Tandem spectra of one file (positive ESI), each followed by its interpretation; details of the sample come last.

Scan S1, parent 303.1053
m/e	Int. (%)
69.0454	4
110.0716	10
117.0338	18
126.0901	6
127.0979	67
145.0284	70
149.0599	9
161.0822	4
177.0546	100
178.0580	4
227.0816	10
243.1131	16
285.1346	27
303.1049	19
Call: Likely formula C11H20O8 ([M+Na]+, ion C11H20NaO8+). This scan alone may not settle the call. The spectrum may be mixed. Retention 312 s. Energy setting: 40.

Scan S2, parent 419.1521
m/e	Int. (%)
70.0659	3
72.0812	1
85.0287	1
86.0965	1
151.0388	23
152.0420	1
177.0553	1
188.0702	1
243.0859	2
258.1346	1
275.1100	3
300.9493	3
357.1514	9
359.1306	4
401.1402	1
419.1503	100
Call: Fragments with one fitting formula: 85.0287 C4H5O2+, 70.0659 C4H8N+. Retention 313 s. Energy setting: 40.

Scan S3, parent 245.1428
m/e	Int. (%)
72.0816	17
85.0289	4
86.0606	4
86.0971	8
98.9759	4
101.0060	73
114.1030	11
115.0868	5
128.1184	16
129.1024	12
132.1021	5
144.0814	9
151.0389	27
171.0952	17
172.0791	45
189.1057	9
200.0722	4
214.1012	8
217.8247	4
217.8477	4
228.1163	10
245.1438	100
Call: Neutral losses: NH3 to 228.1163, CH5N to 214.1012. Fragments with one fitting formula: 128.1184 C6H14N3+, 115.0868 C5H11N2O+, 114.1030 C5H12N3+, 86.0971 C5H12N+, 86.0606 C4H8NO+, 72.0816 C4H10N+. Retention 313 s. Energy setting: 40.

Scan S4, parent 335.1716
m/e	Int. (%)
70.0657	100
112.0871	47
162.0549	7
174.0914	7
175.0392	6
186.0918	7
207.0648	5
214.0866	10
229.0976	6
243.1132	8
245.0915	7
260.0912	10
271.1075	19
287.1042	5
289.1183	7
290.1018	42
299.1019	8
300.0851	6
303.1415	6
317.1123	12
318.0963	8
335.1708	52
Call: Candidate ion formulas, none certain: C16H23N4O4+ (77% of fragment height). Fragments with one fitting formula: 112.0871 C5H10N3+, 70.0657 C4H8N+. Commonly read as 70.0657 (proline immonium), though other structures fit. Retention 312 s. Energy setting: 40.

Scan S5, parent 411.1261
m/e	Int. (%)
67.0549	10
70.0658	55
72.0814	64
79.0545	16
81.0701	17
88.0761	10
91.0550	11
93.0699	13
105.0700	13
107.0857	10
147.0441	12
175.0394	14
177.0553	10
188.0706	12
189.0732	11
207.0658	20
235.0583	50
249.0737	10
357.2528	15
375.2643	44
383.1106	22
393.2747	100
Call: Fragments with one fitting formula: 105.0700 C8H9+, 93.0699 C7H9+, 91.0550 C7H7+, 81.0701 C6H9+, 79.0545 C6H7+, 72.0814 C4H10N+, 70.0658 C4H8N+, 67.0549 C5H7+. Commonly read as 70.0658 (proline immonium), though other structures fit. The spectrum may be mixed. Retention 312 s. Energy setting: 40.

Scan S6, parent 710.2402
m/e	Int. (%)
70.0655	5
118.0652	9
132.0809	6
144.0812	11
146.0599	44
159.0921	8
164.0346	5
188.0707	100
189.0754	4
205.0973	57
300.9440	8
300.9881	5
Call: Fragments with one fitting formula: 159.0921 C10H11N2+, 144.0812 C10H10N+, 132.0809 C9H10N+, 118.0652 C8H8N+, 70.0655 C4H8N+. Retention 313 s. Energy setting: 40.

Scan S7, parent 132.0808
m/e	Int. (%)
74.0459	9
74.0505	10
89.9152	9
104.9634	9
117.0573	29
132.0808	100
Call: Ion formula C9H10N+; adduct and structure open. Retention 312 s. Energy setting: 40.

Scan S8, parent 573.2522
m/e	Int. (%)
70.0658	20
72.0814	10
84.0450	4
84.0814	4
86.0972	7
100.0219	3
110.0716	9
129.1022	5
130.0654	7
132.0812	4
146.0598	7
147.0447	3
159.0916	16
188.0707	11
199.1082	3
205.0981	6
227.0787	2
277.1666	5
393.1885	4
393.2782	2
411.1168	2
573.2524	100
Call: Tentative composition C23H37N6O11+. This spectrum alone may not be enough to confirm it. Retention 313 s. Energy setting: 40.

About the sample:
Species: Triticum aestivum
MS platform: Thermo Q Exactive HF-X Orbitrap
Material: grain
Strain: Zhoumai 22
Method: positive polarity, C18
Extract: 80% methanol
Run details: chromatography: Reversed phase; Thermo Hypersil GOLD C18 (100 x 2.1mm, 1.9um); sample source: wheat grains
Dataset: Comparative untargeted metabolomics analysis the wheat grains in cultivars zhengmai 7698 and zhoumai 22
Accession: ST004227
